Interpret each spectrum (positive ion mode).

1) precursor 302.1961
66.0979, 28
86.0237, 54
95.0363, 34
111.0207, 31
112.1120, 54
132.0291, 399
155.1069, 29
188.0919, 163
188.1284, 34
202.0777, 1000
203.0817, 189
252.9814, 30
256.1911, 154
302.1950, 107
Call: Tentative composition C15H28NO5+. The call may need more than this one scan. Much of the strong signal is not assigned to this ion. Elutes at 326 s.

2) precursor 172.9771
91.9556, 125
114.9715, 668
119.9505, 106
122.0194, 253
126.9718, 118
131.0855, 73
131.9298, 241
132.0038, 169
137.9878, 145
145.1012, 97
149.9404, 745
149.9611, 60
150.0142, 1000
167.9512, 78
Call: Likely inorganic or metal-containing ion. Elutes at 327 s.

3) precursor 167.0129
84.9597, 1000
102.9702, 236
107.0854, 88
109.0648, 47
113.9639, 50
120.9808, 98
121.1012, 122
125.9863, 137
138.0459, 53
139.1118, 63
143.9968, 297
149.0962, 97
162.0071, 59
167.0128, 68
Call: Likely inorganic or metal-containing ion. Elutes at 327 s.

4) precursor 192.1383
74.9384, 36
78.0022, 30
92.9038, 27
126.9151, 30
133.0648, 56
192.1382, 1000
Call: Ion formula C12H18NO+; adduct and structure open. Elutes at 328 s.

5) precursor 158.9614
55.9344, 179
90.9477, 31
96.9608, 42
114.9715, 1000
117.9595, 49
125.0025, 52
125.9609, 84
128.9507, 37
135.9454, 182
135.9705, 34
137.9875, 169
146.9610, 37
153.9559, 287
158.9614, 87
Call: Likely inorganic or metal-containing ion. Elutes at 329 s.

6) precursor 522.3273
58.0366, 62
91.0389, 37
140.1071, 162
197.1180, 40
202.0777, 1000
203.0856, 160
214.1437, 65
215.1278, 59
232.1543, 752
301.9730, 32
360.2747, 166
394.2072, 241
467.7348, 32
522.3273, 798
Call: Precursor loses C6H10O5 to 360.2747. Small ions: 140.1071 C8H14NO+. Elutes at 329 s.

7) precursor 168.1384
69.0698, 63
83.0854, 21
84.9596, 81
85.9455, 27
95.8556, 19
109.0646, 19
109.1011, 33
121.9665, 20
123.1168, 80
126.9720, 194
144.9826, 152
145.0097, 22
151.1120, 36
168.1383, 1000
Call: Tentative composition C10H18NO+. Elutes at 332 s.

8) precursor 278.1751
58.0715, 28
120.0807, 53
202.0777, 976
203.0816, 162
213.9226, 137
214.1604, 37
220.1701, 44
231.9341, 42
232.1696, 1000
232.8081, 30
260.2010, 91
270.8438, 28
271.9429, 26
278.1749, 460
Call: Ion formula C16H24NO3+; adduct and structure open. Another ion of the same compound would help confirm this. Elutes at 333 s.

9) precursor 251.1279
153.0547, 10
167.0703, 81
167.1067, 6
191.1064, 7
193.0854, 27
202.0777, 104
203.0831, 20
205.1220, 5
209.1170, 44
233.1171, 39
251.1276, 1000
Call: Likely formula C14H18O4 ([M+H]+, ion C14H19O4+). Elutes at 334 s.
Peaks:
153.0547: C8H9O3+ loss of C6H10O
167.0703: C9H11O3+ loss of C5H8O
167.1067: C10H15O2+ loss of C4H4O2
191.1064: C12H15O2+ loss of C2H4O2
193.0854: C11H13O3+ loss of C3H6O
205.1220: C13H17O2+ loss of CH2O2
209.1170: C12H17O3+ loss of C2H2O
233.1171: C14H17O3+ loss of H2O
251.1276: C14H19O4+ precursor
Ranked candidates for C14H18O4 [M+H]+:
COc1cc(=O)oc(CCCC=CC(C)=O)c1C (in silico), p=0.08
7,8-dimethoxy-3,3-dimethyl-2,4-dihydro-1-benzoxepin-5-one, COc1cc2c(cc1OC)C(=O)CC(C)(C)CO2, p=0.04
other, p=0.88

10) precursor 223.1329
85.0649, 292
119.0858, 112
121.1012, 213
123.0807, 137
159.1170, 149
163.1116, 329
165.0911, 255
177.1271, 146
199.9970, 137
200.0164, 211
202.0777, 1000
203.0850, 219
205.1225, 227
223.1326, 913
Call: Likely formula C13H18O3 ([M+H]+, ion C13H19O3+). Elutes at 334 s.
Peaks:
85.0649: C5H9O+
119.0858: C9H11+
121.1012: C9H13+
123.0807: C8H11O+
159.1170: C12H15+ loss of CH2O2 + H2O
163.1116: C11H15O+ loss of C2H4O2
165.0911: C10H13O2+ loss of C3H6O
177.1271: C12H17O+ loss of CH2O2
205.1225: C13H17O2+ loss of H2O
223.1326: C13H19O3+ precursor

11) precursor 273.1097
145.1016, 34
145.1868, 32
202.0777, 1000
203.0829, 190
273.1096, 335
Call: Ion formula C14H18NaO4+; adduct and structure open. Another ion of the same compound would help confirm this. Much of the strong signal is not assigned to this ion. Elutes at 335 s.

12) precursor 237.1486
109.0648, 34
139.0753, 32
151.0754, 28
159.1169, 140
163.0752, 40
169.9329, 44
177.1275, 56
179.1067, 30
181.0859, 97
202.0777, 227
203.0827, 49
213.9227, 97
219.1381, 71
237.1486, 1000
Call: Likely formula C14H20O3 ([M+H]+, ion C14H21O3+). Elutes at 336 s.
Peaks:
109.0648: C7H9O+
139.0753: C8H11O2+ loss of C6H10O
151.0754: C9H11O2+ loss of C5H10O
159.1169: C12H15+ loss of C2H6O3
163.0752: C10H11O2+ loss of C4H10O
177.1275: C12H17O+ loss of C2H4O2
179.1067: C11H15O2+ loss of C3H6O
181.0859: C10H13O3+ loss of C4H8
219.1381: C14H19O2+ loss of H2O
237.1486: C14H21O3+ precursor

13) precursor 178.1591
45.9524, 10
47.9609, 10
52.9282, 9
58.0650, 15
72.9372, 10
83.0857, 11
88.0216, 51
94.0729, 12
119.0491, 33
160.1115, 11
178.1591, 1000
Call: Tentative composition C12H20N+. The call may need more than this one scan. Elutes at 338 s.

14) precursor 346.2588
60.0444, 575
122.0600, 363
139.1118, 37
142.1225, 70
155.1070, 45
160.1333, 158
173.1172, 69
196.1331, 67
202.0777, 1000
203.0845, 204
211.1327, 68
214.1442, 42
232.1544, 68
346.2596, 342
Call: Small ions: 173.1172 C9H17O3+, 160.1333 C8H18NO2+, 142.1225 C8H16NO+, 122.0600 C7H8NO+, 60.0444 C2H6NO+. Elutes at 339 s.

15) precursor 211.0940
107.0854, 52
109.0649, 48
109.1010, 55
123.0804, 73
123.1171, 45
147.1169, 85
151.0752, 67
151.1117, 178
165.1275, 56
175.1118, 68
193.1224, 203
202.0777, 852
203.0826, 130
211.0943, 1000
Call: Ion formula C9H16NaO4+; adduct and structure open. Another ion of the same compound would help confirm this. Much of the strong signal is not assigned to this ion. Elutes at 339 s.

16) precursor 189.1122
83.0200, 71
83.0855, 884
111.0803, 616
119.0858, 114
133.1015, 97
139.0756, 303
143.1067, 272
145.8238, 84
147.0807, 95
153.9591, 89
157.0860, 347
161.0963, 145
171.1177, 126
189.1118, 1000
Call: [M+H]+ of C9H16O4; a weak lead is Suberic acid monomethyl ester, COC(=O)CCCCCCC(=O)O or something close to it. Elutes at 340 s.
Peaks:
83.0855: C6H11+
111.0803: C7H11O+ loss of C2H6O3
139.0756: C8H11O2+ loss of CH6O2
143.1067: C8H15O2+ loss of CH2O2
157.0860: C8H13O3+ loss of CH4O
189.1118: C9H17O4+ precursor
Ranked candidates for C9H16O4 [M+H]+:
Suberic acid monomethyl ester, COC(=O)CCCCCCC(=O)O, p=0.33
Azelaic acid, O=C(O)CCCCCCCC(=O)O, p=0.10
other, p=0.57

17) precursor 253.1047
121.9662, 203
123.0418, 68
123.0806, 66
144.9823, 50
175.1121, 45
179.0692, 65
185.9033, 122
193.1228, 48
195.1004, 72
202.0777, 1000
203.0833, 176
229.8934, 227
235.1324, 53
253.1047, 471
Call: Ion formula C11H18NaO5+; adduct and structure open. Another ion of the same compound would help confirm this. Much of the strong signal is not assigned to this ion. Elutes at 340 s.

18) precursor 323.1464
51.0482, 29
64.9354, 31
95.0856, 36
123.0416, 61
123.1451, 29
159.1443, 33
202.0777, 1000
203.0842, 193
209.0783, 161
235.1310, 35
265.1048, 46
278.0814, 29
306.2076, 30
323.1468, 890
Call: Tentative composition C15H24NaO6+. The call may need more than this one scan. Elutes at 341 s.

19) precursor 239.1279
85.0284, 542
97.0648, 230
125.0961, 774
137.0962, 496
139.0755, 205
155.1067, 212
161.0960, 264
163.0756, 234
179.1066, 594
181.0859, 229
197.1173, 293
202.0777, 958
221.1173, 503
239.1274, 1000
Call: Ion formula C13H19O4+; adduct and structure open. Elutes at 342 s.
Peaks:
85.0284: C4H5O2+
97.0648: C6H9O+
125.0961: C8H13O+
137.0962: C9H13O+
139.0755: C8H11O2+
155.1067: C9H15O2+ loss of C4H4O2
161.0960: C11H13O+ loss of C2H6O3
163.0756: C10H11O2+ loss of C3H8O2
179.1066: C11H15O2+ loss of C2H4O2
181.0859: C10H13O3+ loss of C3H6O
197.1173: C11H17O3+ loss of C2H2O
221.1173: C13H17O3+ loss of H2O
239.1274: C13H19O4+ precursor

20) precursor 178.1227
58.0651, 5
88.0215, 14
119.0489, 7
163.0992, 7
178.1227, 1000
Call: Likely formula C11H15NO ([M+H]+, ion C11H16NO+). Elutes at 343 s.
Peaks:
58.0651: C3H8N+
119.0489: C8H7O+ loss of C3H9N
163.0992: C10H13NO+•
178.1227: C11H16NO+ precursor
Ranked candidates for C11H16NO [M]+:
[(E)-2-(4-hydroxyphenyl)ethenyl]-trimethylazanium, C[N+](C)(C)C=Cc1ccc(O)cc1, p=0.10
other, p=0.90

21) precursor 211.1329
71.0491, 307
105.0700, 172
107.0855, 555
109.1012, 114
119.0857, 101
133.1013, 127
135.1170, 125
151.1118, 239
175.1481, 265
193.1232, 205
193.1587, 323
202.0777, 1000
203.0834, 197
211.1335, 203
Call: Likely formula C12H18O3 ([M+H]+, ion C12H19O3+). Elutes at 343 s.
Peaks:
71.0491: C4H7O+
105.0700: C8H9+
107.0855: C8H11+
109.1012: C8H13+
119.0857: C9H11+ loss of C3H8O3
133.1013: C10H13+ loss of C2H6O3
135.1170: C10H15+ loss of C2H4O3
151.1118: C10H15O+ loss of C2H4O2
193.1232: C12H17O2+ loss of H2O
211.1335: C12H19O3+ precursor

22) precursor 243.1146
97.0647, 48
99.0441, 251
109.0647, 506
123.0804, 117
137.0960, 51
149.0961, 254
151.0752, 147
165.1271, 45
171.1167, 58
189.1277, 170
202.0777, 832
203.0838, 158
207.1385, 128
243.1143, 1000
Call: Tentative composition C13H20ClO2+. The call may need more than this one scan. Elutes at 345 s.
Peaks:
97.0647: C6H9O+
99.0441: C5H7O2+
109.0647: C7H9O+
123.0804: C8H11O+
137.0960: C9H13O+
149.0961: C10H13O+ loss of C3H7ClO
151.0752: C9H11O2+ loss of C4H9Cl
165.1271: C11H17O+ loss of C2H3ClO
171.1167: C13H15+ loss of H5ClO2
189.1277: C13H17O+ loss of H3ClO
207.1385: C13H19O2+ loss of HCl
243.1143: C13H20ClO2+ precursor

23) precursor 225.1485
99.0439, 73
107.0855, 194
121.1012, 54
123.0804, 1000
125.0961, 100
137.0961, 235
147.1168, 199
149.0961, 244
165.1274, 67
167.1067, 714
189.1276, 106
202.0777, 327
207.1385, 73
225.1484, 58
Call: Likely formula C13H20O3 ([M+H]+, ion C13H21O3+). Elutes at 348 s.
Peaks:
99.0439: C5H7O2+
107.0855: C8H11+
121.1012: C9H13+
123.0804: C8H11O+
125.0961: C8H13O+
137.0961: C9H13O+ loss of C4H8O2
147.1168: C11H15+ loss of C2H6O3
149.0961: C10H13O+ loss of C3H8O2
165.1274: C11H17O+ loss of C2H4O2
167.1067: C10H15O2+ loss of C3H6O
189.1276: C13H17O+ loss of 2 H2O
207.1385: C13H19O2+ loss of H2O
225.1484: C13H21O3+ precursor

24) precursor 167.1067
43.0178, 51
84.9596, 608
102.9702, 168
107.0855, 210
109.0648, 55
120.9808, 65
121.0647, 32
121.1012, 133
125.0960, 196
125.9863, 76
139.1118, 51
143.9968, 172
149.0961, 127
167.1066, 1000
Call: Likely formula C10H14O2 ([M+H]+, ion C10H15O2+). Elutes at 348 s.

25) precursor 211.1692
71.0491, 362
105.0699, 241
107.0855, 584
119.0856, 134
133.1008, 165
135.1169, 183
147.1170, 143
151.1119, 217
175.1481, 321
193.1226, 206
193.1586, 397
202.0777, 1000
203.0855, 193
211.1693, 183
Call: Ion formula C13H23O2+; adduct and structure open. Elutes at 349 s.
Peaks:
71.0491: C4H7O+
105.0699: C8H9+
107.0855: C8H11+
133.1008: C10H13+ loss of C3H10O2
135.1169: C10H15+ loss of C3H8O2
147.1170: C11H15+ loss of C2H8O2
151.1119: C10H15O+ loss of C3H8O
175.1481: C13H19+ loss of 2 H2O
193.1586: C13H21O+ loss of H2O
211.1693: C13H23O2+ precursor

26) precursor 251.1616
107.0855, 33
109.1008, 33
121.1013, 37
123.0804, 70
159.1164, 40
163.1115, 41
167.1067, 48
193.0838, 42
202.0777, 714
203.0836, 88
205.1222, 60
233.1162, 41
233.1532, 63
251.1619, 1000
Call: No annotation. Elutes at 350 s.

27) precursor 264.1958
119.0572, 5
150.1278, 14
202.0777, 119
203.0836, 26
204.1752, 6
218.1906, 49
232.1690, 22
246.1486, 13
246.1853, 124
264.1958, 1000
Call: Likely formula C16H25NO2 ([M+H]+, ion C16H26NO2+). Elutes at 350 s.
Peaks:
150.1278: C10H16N+
204.1752: C14H22N+ loss of C2H4O2
218.1906: C15H24N+ loss of CH2O2
232.1690: C15H22NO+ loss of CH4O
246.1853: C16H24NO+ loss of H2O
264.1958: C16H26NO2+ precursor
Ranked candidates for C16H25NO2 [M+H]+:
Lycodoline, CC1CC2CC(=O)C3CCCN4CCCC2(O)C34C1, p=0.10
Fawcettimine, CC1CC2CC(=O)C3CCCN4CCCC23C4(O)C1, p=0.08
CC1CC(O)C23CCCN4CCCC42C(=O)CC3C1, p=0.04
CC1CCC2(O)N3CCCC4C(=O)CC1C42CCC3, p=0.03
other, p=0.75

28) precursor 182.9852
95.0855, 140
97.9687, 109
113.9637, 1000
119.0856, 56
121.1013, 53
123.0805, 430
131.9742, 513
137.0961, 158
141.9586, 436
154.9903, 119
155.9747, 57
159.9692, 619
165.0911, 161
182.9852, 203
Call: Likely iron adduct ion: FeC5H7N2O2+. A better scan would help confirm this. Elutes at 350 s.

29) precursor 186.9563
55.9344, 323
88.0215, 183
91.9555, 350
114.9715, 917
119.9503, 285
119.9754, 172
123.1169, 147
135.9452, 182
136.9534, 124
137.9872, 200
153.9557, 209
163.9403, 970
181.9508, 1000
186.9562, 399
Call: Likely inorganic or metal-containing ion. Elutes at 351 s.

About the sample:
Listed for the study as a whole: Synechococcus, environmental samples
Mass spectrometer: Orbitrap Exploris 480
Preparation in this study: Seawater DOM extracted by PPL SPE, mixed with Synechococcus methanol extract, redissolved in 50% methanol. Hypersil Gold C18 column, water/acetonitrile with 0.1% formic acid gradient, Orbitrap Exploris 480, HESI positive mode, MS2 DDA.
Sample: material: algal extract only; method: Pos mode, MS2, Orbitrap Exploris 480, C18
Project: DOM Interlab Ring Trial LCMS - Lab 26
